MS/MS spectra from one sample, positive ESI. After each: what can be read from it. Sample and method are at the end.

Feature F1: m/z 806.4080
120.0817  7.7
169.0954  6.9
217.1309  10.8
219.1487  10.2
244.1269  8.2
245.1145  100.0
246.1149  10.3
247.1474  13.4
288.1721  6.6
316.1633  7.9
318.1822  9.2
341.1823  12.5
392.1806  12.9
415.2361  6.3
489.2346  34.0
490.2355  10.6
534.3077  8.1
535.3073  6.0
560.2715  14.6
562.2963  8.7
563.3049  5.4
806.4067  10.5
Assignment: Tentatively CC(NC(=O)C(NC(=O)C(N)Cc1ccccc1)C(C)C)C(=O)N1CCCC1C(=O)NC(Cc1ccccc1)C(=O)N1CCCC1C(=O)NC(CCC(=O)O)C(=O)O or a related isomer (C41H55N7O10, [M+H]+). Class: Carboxylic acids and derivatives. Estimated probability 0.59. Elutes at 251 s.
Ranked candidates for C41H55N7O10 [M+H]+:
  CC(NC(=O)C(NC(=O)C(N)Cc1ccccc1)C(C)C)C(=O)N1CCCC1C(=O)NC(Cc1ccccc1)C(=O)N1CCCC1C(=O)NC(CCC(=O)O)C(=O)O: 0.59
  other: 0.41
Peak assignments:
  m/z 120.0817 C8H10N+
  m/z 217.1309 C8H17N4O3+
  m/z 219.1487 C11H17N5+•
  m/z 244.1269 C5H18N5O6+
  m/z 288.1721 C16H22N3O2+
  m/z 316.1633 C12H22N5O5+
  m/z 318.1822 C17H24N3O3+
  m/z 562.2963 C37H40NO4+
  m/z 806.4067 C41H56N7O10+ (precursor)

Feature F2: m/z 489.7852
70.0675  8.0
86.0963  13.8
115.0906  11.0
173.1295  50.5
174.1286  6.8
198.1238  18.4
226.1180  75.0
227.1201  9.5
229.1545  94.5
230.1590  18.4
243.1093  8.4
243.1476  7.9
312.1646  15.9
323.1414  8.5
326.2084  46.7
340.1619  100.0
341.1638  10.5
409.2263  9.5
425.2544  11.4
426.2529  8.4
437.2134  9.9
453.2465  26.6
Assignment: Fragments with one fitting formula: 174.1286 C12H16N+, 86.0963 C5H12N+. Elutes at 251 s.

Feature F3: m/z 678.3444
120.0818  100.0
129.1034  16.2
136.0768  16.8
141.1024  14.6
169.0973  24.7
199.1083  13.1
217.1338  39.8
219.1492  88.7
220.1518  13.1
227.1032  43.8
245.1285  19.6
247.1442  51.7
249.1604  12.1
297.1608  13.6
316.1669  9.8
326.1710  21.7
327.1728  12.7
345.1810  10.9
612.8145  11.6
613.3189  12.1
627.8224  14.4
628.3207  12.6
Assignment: Best ion formula, uncertain: C31H48N7O10+. This spectrum alone may not be enough to confirm it. Estimated probability 0.54. Elutes at 251 s.
Peak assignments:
  m/z 120.0818 C8H10N+
  m/z 129.1034 C6H13N2O+
  m/z 136.0768 C8H10NO+
  m/z 141.1024 C7H13N2O+
  m/z 169.0973 C8H13N2O2+
  m/z 199.1083 C9H15N2O3+
  m/z 217.1338 C13H17N2O+
  m/z 219.1492 C13H19N2O+
  m/z 227.1032 C10H15N2O4+
  m/z 245.1285 C14H17N2O2+
  m/z 247.1442 C14H19N2O2+
  m/z 249.1604 C14H21N2O2+
  m/z 297.1608 C18H21N2O2+
  m/z 316.1669 C17H22N3O3+
  m/z 327.1728 C19H23N2O3+
  m/z 613.3189 C27H45N6O10+ loss of C4H3N

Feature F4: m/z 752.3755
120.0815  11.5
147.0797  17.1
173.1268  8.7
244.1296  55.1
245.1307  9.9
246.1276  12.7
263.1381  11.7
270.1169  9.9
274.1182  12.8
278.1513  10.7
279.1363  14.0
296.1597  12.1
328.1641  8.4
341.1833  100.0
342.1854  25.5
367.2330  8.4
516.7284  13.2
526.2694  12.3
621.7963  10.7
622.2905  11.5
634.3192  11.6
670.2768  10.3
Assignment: Fragments with one fitting formula: 120.0815 C8H10N+. Ranked ion formulas (unconfirmed): C40H54N3O11+ (80% of fragment height). Elutes at 252 s.

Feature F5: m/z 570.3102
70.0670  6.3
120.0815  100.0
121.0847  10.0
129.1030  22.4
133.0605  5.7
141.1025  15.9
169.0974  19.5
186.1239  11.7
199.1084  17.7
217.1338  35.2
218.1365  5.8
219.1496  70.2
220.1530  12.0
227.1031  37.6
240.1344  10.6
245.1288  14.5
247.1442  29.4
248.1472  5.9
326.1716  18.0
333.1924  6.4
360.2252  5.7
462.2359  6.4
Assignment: Fragments with one fitting formula: 129.1030 C6H13N2O+, 120.0815 C8H10N+. Possible markers: 120.0815 (phenylalanine immonium). Elutes at 254 s.

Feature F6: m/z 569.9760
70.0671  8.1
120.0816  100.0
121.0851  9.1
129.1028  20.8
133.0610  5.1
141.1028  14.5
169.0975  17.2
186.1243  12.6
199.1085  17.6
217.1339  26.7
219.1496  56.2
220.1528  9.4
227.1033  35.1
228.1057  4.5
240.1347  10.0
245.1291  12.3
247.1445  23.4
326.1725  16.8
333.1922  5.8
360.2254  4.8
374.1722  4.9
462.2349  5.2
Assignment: Fragments with one fitting formula: 141.1028 C7H13N2O+, 129.1028 C6H13N2O+, 120.0816 C8H10N+. Possible markers: 120.0816 (phenylalanine immonium). Elutes at 255 s.

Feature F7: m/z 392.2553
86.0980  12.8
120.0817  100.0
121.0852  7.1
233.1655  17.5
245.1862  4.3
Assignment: Tentatively Phe-Leu-Ile, CCC(C)C(NC(=O)C(CC(C)C)NC(=O)C(N)Cc1ccccc1)C(=O)O or a related isomer (C21H33N3O4, [M+H]+). Class: Polypeptides. Estimated probability 0.53. Elutes at 255 s.
Peak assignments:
  m/z 120.0817 C8H10N+
  m/z 233.1655 C14H21N2O+ loss of C7H13NO3
  m/z 245.1862 C12H25N2O3+ loss of C9H9NO

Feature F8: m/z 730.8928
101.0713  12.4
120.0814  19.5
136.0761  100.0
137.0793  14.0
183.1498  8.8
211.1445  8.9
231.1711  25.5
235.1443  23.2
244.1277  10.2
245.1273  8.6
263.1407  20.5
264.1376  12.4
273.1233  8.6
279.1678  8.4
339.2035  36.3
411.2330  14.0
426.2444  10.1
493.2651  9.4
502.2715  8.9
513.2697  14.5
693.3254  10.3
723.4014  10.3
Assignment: Fragments with one fitting formula: 120.0814 C8H10N+, 101.0713 C4H9N2O+. Possible markers: 120.0814 (phenylalanine immonium). Elutes at 255 s.

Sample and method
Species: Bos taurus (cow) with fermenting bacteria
MS platform: maXis
Study design: Metabolite profiling of commercial and homemade yogurts, milk with yogurt culture, and organic milk from a food metabolomics class project. Samples differ by product type and brand, with a few runs of solvent blanks and standards.
Sample: extract: ethanol-water (19:1); method: C18 reverse phase, positive ESI, maXis Impact; material: yogurt; brand: Sun Valley Dairy
Study: Sytem wide MS class 2018 Food group 4 milk yogurt
